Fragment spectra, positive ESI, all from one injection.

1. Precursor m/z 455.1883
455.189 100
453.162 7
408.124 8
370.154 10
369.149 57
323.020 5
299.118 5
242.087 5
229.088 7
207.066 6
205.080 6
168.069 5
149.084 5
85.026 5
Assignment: Likely formula C20H32O10 ([M+Na]+, ion C20H32NaO10+). This scan alone may not settle the call. Retention 3.2 min.
Fragment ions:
  m/z 207.066 C11H11O4+
  m/z 455.189 C20H32NaO10+ precursor

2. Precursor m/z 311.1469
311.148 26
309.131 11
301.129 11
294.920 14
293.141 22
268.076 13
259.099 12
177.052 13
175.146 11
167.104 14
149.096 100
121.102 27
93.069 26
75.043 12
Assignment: Best ion formula, uncertain: C16H23O6+. Retention 3.2 min.
Fragment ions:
  m/z 75.043 C3H7O2+
  m/z 93.069 C7H9+
  m/z 121.102 C9H13+
  m/z 149.096 C10H13O+
  m/z 167.104 C10H15O2+
  m/z 175.146 C13H19+
  m/z 177.052 C10H9O3+
  m/z 311.148 C16H23O6+ precursor

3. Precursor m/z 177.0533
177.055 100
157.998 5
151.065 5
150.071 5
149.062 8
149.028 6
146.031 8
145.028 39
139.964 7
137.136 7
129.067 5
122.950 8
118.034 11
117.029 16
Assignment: The ion is C10H9O3+. May be an in-source fragment. Retention 3.2 min.

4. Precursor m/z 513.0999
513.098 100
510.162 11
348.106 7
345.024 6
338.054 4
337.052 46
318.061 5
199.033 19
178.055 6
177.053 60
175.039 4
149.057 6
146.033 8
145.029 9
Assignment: Best ion formula, uncertain: C23H22NaO12+. This scan alone may not settle the call. Retention 3.2 min.
Fragment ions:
  m/z 145.029 C9H5O2+
  m/z 175.039 C10H7O3+
  m/z 345.024 C16H9O9+
  m/z 513.098 C23H22NaO12+ precursor

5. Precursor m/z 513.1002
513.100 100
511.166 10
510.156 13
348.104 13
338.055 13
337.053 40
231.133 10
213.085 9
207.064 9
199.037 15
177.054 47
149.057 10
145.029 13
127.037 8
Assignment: Best ion formula, uncertain: C23H22NaO12+. This scan alone may not settle the call. Retention 3.2 min.
Fragment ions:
  m/z 127.037 C6H7O3+
  m/z 145.029 C9H5O2+
  m/z 149.057 C7H10NaO2+
  m/z 177.054 C10H9O3+
  m/z 513.100 C23H22NaO12+ precursor

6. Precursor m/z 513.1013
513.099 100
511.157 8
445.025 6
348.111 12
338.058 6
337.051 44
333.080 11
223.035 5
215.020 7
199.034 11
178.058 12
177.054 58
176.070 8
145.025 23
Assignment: Best ion formula, uncertain: C23H22NaO12+. This scan alone may not settle the call. Retention 3.3 min.
Fragment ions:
  m/z 145.025 C7H6NaO2+
  m/z 177.054 C10H9O3+
  m/z 199.034 C10H8NaO3+
  m/z 223.035 C12H8NaO3+
  m/z 513.099 C23H22NaO12+ precursor

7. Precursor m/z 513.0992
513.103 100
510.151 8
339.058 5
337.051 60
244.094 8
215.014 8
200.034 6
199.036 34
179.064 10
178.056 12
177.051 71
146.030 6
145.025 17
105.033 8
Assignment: Best ion formula, uncertain: C23H22NaO12+. Retention 3.3 min.
Fragment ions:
  m/z 105.033 C7H5O+
  m/z 145.025 C7H6NaO2+
  m/z 177.051 C8H10NaO3+
  m/z 215.014 C6H8NaO7+
  m/z 513.103 C23H22NaO12+ precursor

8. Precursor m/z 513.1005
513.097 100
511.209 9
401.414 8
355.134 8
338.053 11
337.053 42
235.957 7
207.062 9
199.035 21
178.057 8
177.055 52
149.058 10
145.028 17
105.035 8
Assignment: Best ion formula, uncertain: C23H22NaO12+. This scan alone may not settle the call. Retention 3.3 min.
Fragment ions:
  m/z 145.028 C9H5O2+
  m/z 177.055 C10H9O3+
  m/z 199.035 C10H8NaO3+
  m/z 207.062 C9H12NaO4+
  m/z 513.097 C23H22NaO12+ precursor

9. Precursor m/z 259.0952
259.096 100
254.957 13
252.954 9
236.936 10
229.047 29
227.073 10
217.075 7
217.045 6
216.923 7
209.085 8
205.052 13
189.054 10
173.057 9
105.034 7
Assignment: Best ion formula, uncertain: C15H15O4+. Retention 3.3 min.

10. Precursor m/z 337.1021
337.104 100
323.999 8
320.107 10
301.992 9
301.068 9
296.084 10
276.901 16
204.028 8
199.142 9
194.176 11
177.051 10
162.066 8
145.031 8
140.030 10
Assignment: Best ion formula, uncertain: C20H17O5+. This scan alone may not settle the call. Retention 3.3 min.

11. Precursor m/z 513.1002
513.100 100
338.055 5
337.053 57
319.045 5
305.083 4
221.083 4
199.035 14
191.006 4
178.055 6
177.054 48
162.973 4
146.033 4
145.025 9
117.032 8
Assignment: Likely formula C23H22O12 ([M+Na]+, ion C23H22NaO12+). This scan alone may not settle the call. Retention 3.3 min.
Fragment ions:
  m/z 117.032 C8H5O+
  m/z 145.025 C7H6NaO2+
  m/z 177.054 C10H9O3+
  m/z 199.035 C10H8NaO3+
  m/z 319.045 C15H11O8+
  m/z 513.100 C23H22NaO12+ precursor

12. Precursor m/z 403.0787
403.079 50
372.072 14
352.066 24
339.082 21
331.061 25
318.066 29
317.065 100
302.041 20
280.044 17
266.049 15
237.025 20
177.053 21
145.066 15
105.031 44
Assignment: No formula scored well. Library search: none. Retention 3.3 min.

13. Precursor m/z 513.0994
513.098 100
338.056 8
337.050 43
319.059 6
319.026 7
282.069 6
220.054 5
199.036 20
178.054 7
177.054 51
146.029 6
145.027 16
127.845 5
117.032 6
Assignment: Best ion formula, uncertain: C23H22NaO12+. Retention 3.3 min.
Fragment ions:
  m/z 145.027 C9H5O2+
  m/z 177.054 C10H9O3+
  m/z 513.098 C23H22NaO12+ precursor

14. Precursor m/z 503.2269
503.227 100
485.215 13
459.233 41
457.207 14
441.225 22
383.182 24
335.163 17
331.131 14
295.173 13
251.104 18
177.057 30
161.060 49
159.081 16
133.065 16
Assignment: Likely formula C27H34O9 ([M+H]+, ion C27H35O9+). This scan alone may not settle the call. Retention 3.4 min.
Fragment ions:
  m/z 133.065 C9H9O+
  m/z 161.060 C10H9O2+
  m/z 251.104 C17H15O2+
  m/z 295.173 C13H27O7+
  m/z 335.163 C22H23O3+
  m/z 383.182 C23H27O5+
  m/z 441.225 C26H33O6+ loss of CH2O3
  m/z 459.233 C26H35O7+ loss of CO2
  m/z 485.215 C27H33O8+ loss of H2O
  m/z 503.227 C27H35O9+ precursor

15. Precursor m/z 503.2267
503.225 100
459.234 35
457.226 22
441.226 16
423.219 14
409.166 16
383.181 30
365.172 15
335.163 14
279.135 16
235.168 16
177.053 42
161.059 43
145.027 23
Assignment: Likely formula C27H34O9 ([M+H]+, ion C27H35O9+). This scan alone may not settle the call. Retention 3.4 min.
Fragment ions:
  m/z 145.027 C9H5O2+
  m/z 161.059 C10H9O2+
  m/z 177.053 C10H9O3+
  m/z 235.168 C15H23O2+
  m/z 279.135 C19H19O2+
  m/z 335.163 C22H23O3+
  m/z 365.172 C23H25O4+
  m/z 383.181 C23H27O5+
  m/z 409.166 C24H25O6+ loss of C3H10O3
  m/z 441.226 C26H33O6+ loss of CH2O3
  m/z 459.234 C26H35O7+ loss of CO2
  m/z 503.225 C27H35O9+ precursor

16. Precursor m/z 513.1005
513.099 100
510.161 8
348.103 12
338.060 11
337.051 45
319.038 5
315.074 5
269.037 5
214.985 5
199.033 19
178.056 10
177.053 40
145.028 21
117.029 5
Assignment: Likely formula C23H22O12 ([M+Na]+, ion C23H22NaO12+). This scan alone may not settle the call. Retention 3.4 min.
Fragment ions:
  m/z 117.029 C6H6NaO+
  m/z 145.028 C9H5O2+
  m/z 177.053 C10H9O3+
  m/z 199.033 C10H8NaO3+
  m/z 319.038 C13H12NaO8+
  m/z 513.099 C23H22NaO12+ precursor

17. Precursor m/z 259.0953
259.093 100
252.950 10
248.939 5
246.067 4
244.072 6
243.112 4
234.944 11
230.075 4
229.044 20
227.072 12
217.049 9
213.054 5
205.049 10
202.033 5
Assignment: Best ion formula, uncertain: C15H15O4+. Retention 3.4 min.

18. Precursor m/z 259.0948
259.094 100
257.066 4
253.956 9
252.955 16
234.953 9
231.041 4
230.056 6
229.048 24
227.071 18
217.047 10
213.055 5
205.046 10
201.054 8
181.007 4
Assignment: The ion is C15H15O4+. Retention 3.4 min.

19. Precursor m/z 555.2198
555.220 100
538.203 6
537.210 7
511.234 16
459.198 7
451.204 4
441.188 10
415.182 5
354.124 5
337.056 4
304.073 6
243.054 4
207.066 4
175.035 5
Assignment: Best ion formula, uncertain: C28H36NaO10+. This scan alone may not settle the call. Retention 3.5 min.
Fragment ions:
  m/z 175.035 C8H8NaO3+
  m/z 337.056 C15H13O9+
  m/z 415.182 C25H28NaO4+
  m/z 451.204 C25H32NaO6+
  m/z 537.210 C28H34NaO9+ loss of H2O
  m/z 555.220 C28H36NaO10+ precursor

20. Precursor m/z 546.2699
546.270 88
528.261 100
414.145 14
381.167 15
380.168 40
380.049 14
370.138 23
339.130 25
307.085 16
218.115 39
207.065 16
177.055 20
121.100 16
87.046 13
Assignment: Neutral losses: H2O to 528.261. No formula scored well. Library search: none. Retention 3.6 min.

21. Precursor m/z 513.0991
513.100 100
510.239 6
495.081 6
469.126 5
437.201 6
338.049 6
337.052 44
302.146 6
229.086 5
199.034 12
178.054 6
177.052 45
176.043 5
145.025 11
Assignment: Best ion formula, uncertain: C23H22NaO12+. Retention 3.6 min.
Fragment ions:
  m/z 145.025 C7H6NaO2+
  m/z 177.052 C8H10NaO3+
  m/z 199.034 C10H8NaO3+
  m/z 229.086 C14H13O3+
  m/z 513.100 C23H22NaO12+ precursor

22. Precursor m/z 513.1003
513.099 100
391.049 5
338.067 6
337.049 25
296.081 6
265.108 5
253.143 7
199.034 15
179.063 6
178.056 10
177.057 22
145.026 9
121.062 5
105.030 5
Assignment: Best ion formula, uncertain: C23H22NaO12+. This scan alone may not settle the call. Retention 3.6 min.

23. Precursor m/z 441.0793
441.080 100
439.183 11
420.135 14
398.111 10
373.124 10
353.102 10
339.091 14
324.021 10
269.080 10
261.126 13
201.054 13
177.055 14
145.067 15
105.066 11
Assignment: Best ion formula, uncertain: C20H18NaO10+. This scan alone may not settle the call. Retention 3.7 min.

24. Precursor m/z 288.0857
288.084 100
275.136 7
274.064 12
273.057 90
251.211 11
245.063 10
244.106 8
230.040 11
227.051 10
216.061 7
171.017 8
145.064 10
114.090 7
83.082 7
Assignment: The ion is C15H14NO5+. This scan alone may not settle the call. Retention 3.7 min.

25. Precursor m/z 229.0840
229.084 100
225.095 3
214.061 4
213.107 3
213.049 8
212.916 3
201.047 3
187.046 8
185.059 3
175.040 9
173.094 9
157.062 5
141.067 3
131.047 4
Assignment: Best ion formula, uncertain: C14H13O3+. Retention 3.7 min.

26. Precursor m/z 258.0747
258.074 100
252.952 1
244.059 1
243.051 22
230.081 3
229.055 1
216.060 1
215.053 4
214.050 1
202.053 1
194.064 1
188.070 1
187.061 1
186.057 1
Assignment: Likely formula C14H11NO4 ([M+H]+, ion C14H12NO4+). Retention 3.7 min.
Fragment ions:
  m/z 230.081 C13H12NO3+ loss of CO
  m/z 244.059 C13H10NO4+ loss of CH2
  m/z 258.074 C14H12NO4+ precursor

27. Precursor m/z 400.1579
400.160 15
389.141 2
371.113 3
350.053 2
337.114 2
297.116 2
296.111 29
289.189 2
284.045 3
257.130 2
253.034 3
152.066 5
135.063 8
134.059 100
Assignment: Best ion formula, uncertain: C18H26NO9+. Retention 3.7 min.
Structure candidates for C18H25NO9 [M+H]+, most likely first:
  CNc1ccccc1C(=O)OCC1OC(OC(C)(C)C(=O)O)C(O)C(O)C1O (in silico) 11%
  not listed 89%
Fragment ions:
  m/z 134.059 C8H8NO+
  m/z 296.111 C14H18NO6+
  m/z 400.160 C18H26NO9+ precursor

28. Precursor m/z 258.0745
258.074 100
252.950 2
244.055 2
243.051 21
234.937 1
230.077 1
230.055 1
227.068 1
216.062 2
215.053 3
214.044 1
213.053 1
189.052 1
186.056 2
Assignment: Best ion formula, uncertain: C14H12NO4+. This scan alone may not settle the call. Retention 3.7 min.
Fragment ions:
  m/z 189.052 C11H9O3+ loss of C3H3NO
  m/z 213.053 C13H9O3+ loss of CH3NO
  m/z 216.062 C12H10NO3+ loss of C2H2O
  m/z 258.074 C14H12NO4+ precursor

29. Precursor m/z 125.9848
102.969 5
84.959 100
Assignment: Probably not a sample metabolite as such: calcium adduct ion, CaC3H4NO2+. This scan alone may not settle the call. Retention 3.8 min.

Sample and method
Source: Citrus sinensis
MS platform: maXis 4G
Preparation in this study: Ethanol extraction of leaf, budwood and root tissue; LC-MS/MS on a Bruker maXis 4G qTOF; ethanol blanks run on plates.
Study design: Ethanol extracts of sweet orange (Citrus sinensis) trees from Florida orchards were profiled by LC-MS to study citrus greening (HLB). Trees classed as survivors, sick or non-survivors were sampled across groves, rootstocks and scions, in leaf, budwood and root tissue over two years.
This injection: strain: Valencia scion; material: Roots; setting: orchard grove; extract: ethanol; genotype: rootstock Swingle; disease rating: 5
Study: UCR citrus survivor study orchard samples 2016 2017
